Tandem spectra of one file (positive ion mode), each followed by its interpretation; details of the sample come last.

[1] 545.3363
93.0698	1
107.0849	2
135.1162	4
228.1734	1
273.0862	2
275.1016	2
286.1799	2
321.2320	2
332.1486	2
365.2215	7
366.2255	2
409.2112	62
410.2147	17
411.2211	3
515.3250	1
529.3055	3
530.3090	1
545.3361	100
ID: Best ion formula, uncertain: C34H45N2O4+. RT 816 s.

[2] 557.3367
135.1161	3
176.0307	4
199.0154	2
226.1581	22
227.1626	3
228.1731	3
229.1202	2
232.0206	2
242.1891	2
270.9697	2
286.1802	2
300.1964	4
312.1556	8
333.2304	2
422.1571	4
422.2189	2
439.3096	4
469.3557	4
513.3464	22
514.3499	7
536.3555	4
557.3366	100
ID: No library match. No confident formula. Mass differences fit CO2 to 513.3464. RT 818 s.

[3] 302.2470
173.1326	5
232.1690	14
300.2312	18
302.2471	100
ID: Ion C20H32NO+, likely [M+H]+ of C20H31NO; structure open. RT 818 s.

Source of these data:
Source: Dysidea (sponge)
Method: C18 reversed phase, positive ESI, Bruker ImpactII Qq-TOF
Setting: Solomon Islands
Material: frozen sponge tissue
Extract: dichloromethane-methanol (1:1)
Study: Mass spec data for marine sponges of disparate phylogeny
Keywords: Marine sponge, Natural products
